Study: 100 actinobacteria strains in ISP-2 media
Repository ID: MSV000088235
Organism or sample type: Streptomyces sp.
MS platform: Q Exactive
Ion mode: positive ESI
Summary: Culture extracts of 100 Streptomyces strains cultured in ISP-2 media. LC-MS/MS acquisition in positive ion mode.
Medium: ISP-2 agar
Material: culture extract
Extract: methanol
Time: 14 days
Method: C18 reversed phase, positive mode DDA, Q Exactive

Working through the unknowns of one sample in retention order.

spec = Spectrum(title=1, pepmass=633.4726, z="1+", rtSec=472, x=np.array([107.0856, 109.0649, 109.1013, 111.0805, 113.0961, 119.0855, 121.1012, 123.1168, 133.1012, 135.1168, 137.0961, 137.1325, 149.1328, 153.1274, 159.1170, 161.1325, 163.1482, 165.1275, 173.1326, 187.1482, 189.1636, 191.1431, 199.1329, 201.1638, 203.1796, 209.1536, 257.2262, 369.3154]), abundance=np.array([32, 37, 45, 18, 43, 14, 36, 18, 11, 100, 12, 13, 15, 16, 11, 17, 27, 12, 16, 14, 11, 17, 15, 20, 14, 11, 11, 14]), assignment=["C8H11+", "C7H9O+", "C8H13+", "C7H11O+", "C7H13O+", "C9H11+", "C9H13+", "C9H15+", "C10H13+", "C10H15+", "C9H13O+", "C10H17+", "C11H17+", "C10H17O+", "C12H15+", "C12H17+", "C12H19+", "C11H17O+", "C13H17+", "C14H19+", "C14H21+", "C13H19O+", "C11H19O3+", "C15H21+", "C15H23+", "C13H21O2+", "C19H29+", "C26H41O+"])
-> Ion formula probably C38H65O7+. This ion alone may not settle the call.

spec = Spectrum(title=2, pepmass=615.4615, z="1+", rtSec=473, x=np.array([107.0856, 109.0649, 109.1012, 113.0961, 119.0855, 121.1012, 123.0805, 123.1167, 133.1012, 135.1167, 147.1169, 149.1326, 159.1169, 161.1326, 163.1482, 165.1275, 171.1168, 173.1326, 175.1483, 187.1480, 189.1639, 201.1635, 203.1795, 215.1796, 227.1794, 241.1954, 355.3204, 369.3152]), abundance=np.array([48, 100, 88, 77, 33, 44, 29, 41, 33, 63, 35, 43, 31, 41, 37, 24, 24, 32, 42, 45, 29, 38, 32, 27, 46, 23, 33, 45]), assignment=["C8H11+", "C7H9O+", "C8H13+", "C7H13O+", "C9H11+", "C9H13+", "", "C9H15+", "C10H13+", "C10H15+", "C11H15+", "C11H17+", "C12H15+", "C12H17+", "C12H19+", "C11H17O+", "C13H15+", "C13H17+", "C13H19+", "C14H19+", "C14H21+", "C15H21+", "C15H23+", "C16H23+", "C17H23+", "C18H25+", "C22H43O3+", "C26H41O+"])
-> Ion formula probably C38H63O6+.

spec = Spectrum(title=3, pepmass=650.4989, z="1+", rtSec=474, x=np.array([107.0855, 109.0649, 109.1012, 111.0804, 113.0961, 119.0856, 121.1012, 123.0805, 123.1168, 133.1010, 135.1168, 137.0960, 137.1323, 149.1326, 153.1275, 159.1169, 161.1325, 163.1482, 173.1327, 175.1480, 179.1430, 187.1481, 191.1429, 199.1329, 201.1640, 209.1533, 227.1796, 369.3154]), abundance=np.array([30, 44, 39, 19, 31, 14, 31, 14, 15, 12, 100, 11, 10, 13, 14, 10, 20, 28, 15, 12, 11, 12, 13, 10, 26, 13, 11, 20]), assignment=["C8H11+", "C7H9O+", "C8H13+", "C7H11O+", "C7H13O+", "C9H11+", "C9H13+", "", "C9H15+", "C10H13+", "C10H15+", "C9H13O+", "C10H17+", "C11H17+", "C10H17O+", "C12H15+", "C12H17+", "C12H19+", "C13H17+", "C13H19+", "C12H19O+", "C14H19+", "C13H19O+", "C11H19O3+", "C15H21+", "C13H21O2+", "C17H23+", "C26H41O+"])
-> Ion formula probably C38H68NO7+.

spec = Spectrum(title=4, pepmass=510.4366, z="1+", rtSec=482, x=np.array([101.0597, 109.1013, 113.0596, 115.0753, 121.1012, 123.0416, 123.0804, 130.0864, 133.0860, 137.0573, 137.0961, 137.1333, 156.1101, 163.0730, 177.1122, 181.0837, 193.0836, 195.1228, 209.0786, 223.0939, 283.1751, 284.1788, 307.1509, 339.2900, 409.1555, 422.9535, 456.2835, 510.4364]), abundance=np.array([6, 8, 8, 6, 5, 15, 13, 6, 100, 7, 5, 4, 4, 6, 46, 8, 5, 7, 11, 4, 98, 12, 5, 7, 4, 4, 4, 9]), assignment=["C5H9O2+", "C8H13+", "C6H9O2+", "C6H11O2+", "C9H13+", "", "", "", "", "", "C9H13O+", "", "", "", "", "", "", "C8H19O5+", "", "", "C12H27O7+", "", "", "", "", "", "", "precursor"])
-> Ion C27H60NO7+, likely [M+NH4]+ of C27H56O7; structure open.
Possible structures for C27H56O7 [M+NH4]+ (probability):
  CCCCCCCCCCCCCCCOCCOCCOCCOCCOCCOCCO, p=0.33
  CCCCCCCCCCCCCC(C)OCCOCCOCCOCCOCCOCCO (in silico), p=0.06
  something else, p=0.61

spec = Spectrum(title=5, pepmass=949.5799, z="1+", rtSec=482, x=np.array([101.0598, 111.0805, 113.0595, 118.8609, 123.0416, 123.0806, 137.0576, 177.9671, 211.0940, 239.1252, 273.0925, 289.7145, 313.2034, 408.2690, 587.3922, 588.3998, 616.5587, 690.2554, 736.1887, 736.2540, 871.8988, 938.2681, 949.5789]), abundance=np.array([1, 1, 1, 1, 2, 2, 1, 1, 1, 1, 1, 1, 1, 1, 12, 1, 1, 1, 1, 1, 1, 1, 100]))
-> Low-mass fragments fit 111.0805 C7H11O+, 101.0598 C5H9O2+.

spec = Spectrum(title=6, pepmass=466.4101, z="1+", rtSec=483, x=np.array([101.0597, 109.0651, 109.1011, 111.0802, 113.0598, 121.1011, 123.0416, 123.0804, 131.0706, 133.0860, 137.0575, 151.0965, 157.0860, 169.0862, 177.1122, 179.0679, 195.1226, 209.0784, 223.0942, 237.1100, 239.1489, 240.1531, 283.1755, 295.1520, 307.1515, 335.1815, 337.1618, 385.1784]), abundance=np.array([6, 3, 5, 4, 8, 5, 12, 10, 4, 75, 7, 5, 4, 4, 18, 4, 8, 5, 6, 4, 100, 5, 3, 5, 4, 4, 5, 4]), assignment=["C5H9O2+", "", "C8H13+", "C7H11O+", "C6H9O2+", "C9H13+", "", "", "", "", "", "C6H15O4+", "", "", "", "", "C8H19O5+", "", "", "", "C10H23O6+", "", "", "", "", "", "", ""])
-> Ion formula probably C25H56NO6+.
Possible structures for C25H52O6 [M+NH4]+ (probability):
  CCCCCCCCCCCCCCCOCCOCCOCCOCCOCCO, p=0.22
  CCCCCCCCCCCCCC(C)OCCOCCOCCOCCOCCO (in silico), p=0.03
  something else, p=0.75

spec = Spectrum(title=7, pepmass=513.3550, z="1+", rtSec=489, x=np.array([123.0416, 123.0803, 123.1167, 137.0573, 181.0834, 197.0783, 209.0781, 223.0944, 267.1204, 411.3233, 412.3264, 439.3190, 451.3547, 452.3585, 495.3449, 513.3550]), abundance=np.array([4, 2, 1, 1, 2, 2, 3, 2, 2, 14, 2, 1, 65, 9, 9, 100]), assignment=["C5H8NaO2+", "", "", "", "", "", "", "", "", "C26H44NaO2+", "", "", "C29H48NaO2+", "", "C30H48NaO4+", "precursor"])
-> Ion formula probably C30H50NaO5+.

spec = Spectrum(title=8, pepmass=495.3445, z="1+", rtSec=492, x=np.array([107.0855, 109.1012, 111.0804, 113.0597, 115.0753, 121.1012, 123.0417, 123.0807, 123.1168, 179.0681, 193.0836, 207.0990, 209.0786, 251.1257, 283.1760, 295.1151, 455.3136, 495.3444]), abundance=np.array([1, 1, 1, 1, 1, 1, 1, 2, 1, 1, 1, 1, 1, 1, 1, 1, 1, 100]), assignment=["C8H11+", "C8H13+", "C7H11O+", "C6H9O2+", "C6H11O2+", "C9H13+", "C5H8NaO2+", "", "C9H15+", "C8H12NaO3+", "C9H14NaO3+", "C10H16NaO3+", "C9H14NaO4+", "C12H20NaO4+", "", "", "", "precursor"])
-> Ion formula probably C30H48NaO4+.
Possible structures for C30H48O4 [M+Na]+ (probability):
  Lucidumol A, CC(CCC(O)C(C)(C)O)C1CCC2(C)C3=C(CCC12C)C1(C)CCC(=O)C(C)(C)C1CC3=O, p=0.13
  Sodwanone H, CC1=C(CCC2C(C)CCC3OC(C)(C)C(=O)CCC32C)C2(C)CCC(O)C(C)(C)C2CC1=O, p=0.06
  something else, p=0.81

spec = Spectrum(title=9, pepmass=584.4733, z="1+", rtSec=494, x=np.array([109.1011, 111.0805, 113.0598, 123.0418, 123.0804, 123.1166, 130.0865, 131.0704, 133.0859, 134.0891, 137.0573, 163.0731, 177.1122, 179.0679, 181.0834, 197.0780, 209.0783, 211.0941, 221.1380, 235.1307, 239.1490, 251.1256, 267.1208, 283.1749, 311.2939, 327.2015, 371.2278, 525.2658]), abundance=np.array([3, 3, 3, 8, 4, 2, 3, 3, 100, 3, 6, 2, 35, 2, 4, 4, 3, 3, 7, 2, 3, 2, 2, 4, 3, 6, 25, 5]), assignment=["", "", "", "", "", "", "", "", "C6H13O3+", "", "", "", "C8H17O4+", "", "", "", "", "", "C10H21O5+", "", "", "", "", "", "", "C14H31O8+", "C16H35O9+", ""])
-> Ion formula probably C30H66NO9+. Class: Organooxygen compounds.
Possible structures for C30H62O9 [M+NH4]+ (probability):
  CCCCCCCCCCCCCCOCCOCCOCCOCCOCCOCCOCCOCCO, p=0.47
  something else, p=0.53

spec = Spectrum(title=10, pepmass=471.3468, z="1+", rtSec=494, x=np.array([107.0854, 109.1011, 113.0960, 121.1011, 123.0803, 123.1167, 133.1011, 135.1167, 137.1324, 141.0545, 149.1324, 151.0753, 151.1480, 153.0545, 161.1324, 163.1480, 169.0858, 177.1636, 181.0858, 195.1014, 207.1014, 208.1048, 209.1170, 221.1171, 257.1534, 277.1797, 291.1953, 345.2423]), abundance=np.array([38, 100, 36, 90, 21, 62, 22, 62, 31, 34, 53, 28, 20, 64, 19, 50, 22, 34, 27, 73, 97, 24, 24, 62, 22, 23, 23, 19]), assignment=["C8H11+", "C8H13+", "C7H13O+", "C9H13+", "", "C9H15+", "C10H13+", "C10H15+", "C10H17+", "C7H9O3+", "C11H17+", "C9H11O2+", "C11H19+", "C8H9O3+", "C12H17+", "C12H19+", "C9H13O3+", "C13H21+", "C10H13O3+", "C11H15O3+", "C12H15O3+", "", "C12H17O3+", "C13H17O3+", "C17H21O2+", "C17H25O3+", "C18H27O3+", "C22H33O3+"])
-> Ion C30H47O4+, likely [M+H]+ of C30H46O4; structure open.

spec = Spectrum(title=11, pepmass=540.4472, z="1+", rtSec=494, x=np.array([113.0598, 121.1011, 123.0416, 123.0805, 130.0862, 131.0703, 133.0860, 134.0892, 177.1122, 178.1153, 181.0833, 195.1227, 221.1386, 237.1100, 239.0890, 239.1490, 256.2635, 283.1751, 327.2014, 328.2055]), abundance=np.array([2, 2, 5, 3, 4, 3, 100, 4, 28, 2, 2, 2, 3, 3, 2, 7, 2, 7, 38, 3]), assignment=["", "", "", "", "", "", "", "", "", "", "", "", "", "", "", "C10H23O6+", "", "C12H27O7+", "C14H31O8+", ""])
-> [M+NH4]+ of C28H58O8; a weak lead is CCCCCCCCCCCCCCOCCOCCOCCOCCOCCOCCOCCO or something close to it. Class: Organooxygen compounds.
Possible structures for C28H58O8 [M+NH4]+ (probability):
  CCCCCCCCCCCCCCOCCOCCOCCOCCOCCOCCOCCO, p=0.50
  CCCCCCCCCCCCC(C)OCCOCCOCCOCCOCCOCCOCCO (in silico), p=0.03
  something else, p=0.47

spec = Spectrum(title=12, pepmass=516.4045, z="1+", rtSec=494, x=np.array([109.1012, 113.0961, 121.1012, 123.1168, 135.1168, 137.1325, 141.0546, 149.1326, 151.1482, 153.0547, 163.1482, 177.1638, 181.0856, 195.1015, 207.1016, 209.1172, 221.1173, 233.2265, 257.1535, 271.1692, 275.1642, 277.1799, 291.1955, 331.2267, 343.2267, 345.2425, 453.3365, 471.3472]), abundance=np.array([81, 30, 70, 47, 44, 26, 27, 43, 19, 43, 53, 33, 22, 65, 100, 20, 73, 20, 20, 22, 23, 28, 41, 18, 23, 51, 25, 35]), assignment=["C8H13+", "C7H13O+", "C9H13+", "C9H15+", "C10H15+", "C10H17+", "C7H9O3+", "C11H17+", "C11H19+", "C8H9O3+", "C12H19+", "C13H21+", "C10H13O3+", "C11H15O3+", "C12H15O3+", "C12H17O3+", "C13H17O3+", "C17H29+", "C17H21O2+", "C18H23O2+", "C17H23O3+", "C17H25O3+", "C18H27O3+", "C21H31O3+", "C22H31O3+", "C22H33O3+", "C30H45O3+", "C30H47O4+"])
-> Ion formula probably C32H54NO4+.

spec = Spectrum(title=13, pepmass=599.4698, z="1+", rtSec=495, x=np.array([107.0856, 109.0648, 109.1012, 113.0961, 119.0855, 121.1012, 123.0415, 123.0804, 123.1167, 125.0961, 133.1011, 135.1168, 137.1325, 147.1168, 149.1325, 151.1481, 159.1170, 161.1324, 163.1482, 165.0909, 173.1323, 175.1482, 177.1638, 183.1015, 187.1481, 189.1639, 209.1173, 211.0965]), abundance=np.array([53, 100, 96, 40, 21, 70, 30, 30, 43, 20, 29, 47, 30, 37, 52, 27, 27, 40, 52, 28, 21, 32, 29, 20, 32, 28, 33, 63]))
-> Low-mass fragments fit 173.1323 C13H17+, 163.1482 C12H19+, 161.1324 C12H17+, 159.1170 C12H15+, 151.1481 C11H19+, 149.1325 C11H17+, 147.1168 C11H15+, 137.1325 C10H17+, 135.1168 C10H15+, 133.1011 C10H13+, 123.1167 C9H15+, 121.1012 C9H13+, 119.0855 C9H11+, 109.1012 C8H13+, 109.0648 C7H9O+, 107.0856 C8H11+. Tentative formulas, best first: C38H63O5+ (score 0.20, explains 96%); C35H67O5S+ (score 0.10, explains 96%). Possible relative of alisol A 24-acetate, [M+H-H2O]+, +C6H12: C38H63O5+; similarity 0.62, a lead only.

spec = Spectrum(title=14, pepmass=657.4697, z="1+", rtSec=495, x=np.array([123.0417, 123.0804, 133.0860, 137.0574, 181.0837, 193.0835, 195.0996, 197.0785, 209.0786, 211.0942, 223.0940, 237.1098, 251.1255, 267.1215, 269.1359, 277.1411, 295.1520, 297.1316, 309.1311, 411.3233, 412.3273, 577.4576, 595.4696, 596.4739, 621.4484, 639.4598, 640.4616, 657.4706]), abundance=np.array([5, 2, 2, 3, 3, 2, 1, 3, 1, 2, 1, 2, 3, 1, 9, 1, 2, 2, 1, 16, 2, 2, 9, 2, 2, 10, 2, 100]), assignment=["C5H8NaO2+", "", "", "C6H10NaO2+", "C8H14NaO3+", "C9H14NaO3+", "C9H16NaO3+", "C8H14NaO4+", "C9H14NaO4+", "C9H16NaO4+", "C10H16NaO4+", "C11H18NaO4+", "C12H20NaO4+", "", "C12H22NaO5+", "C14H22NaO4+", "C14H24NaO5+", "", "C14H22NaO6+", "C26H44NaO2+", "", "C37H62NaO3+", "C37H64NaO4+", "", "", "C38H64NaO6+", "", "precursor"])
-> Ion formula probably C38H66NaO7+.

spec = Spectrum(title=15, pepmass=615.3492, z="1+", rtSec=495, x=np.array([109.1013, 155.0104, 261.0371, 317.0634, 335.0740, 355.3208, 356.3241]), abundance=np.array([3, 19, 2, 2, 2, 100, 16]), assignment=["", "C3H8O5P+", "", "", "", "C22H43O3+", ""])
-> Tentatively the lipid LPI 19:0 (C28H55O12P, [M+H]+).
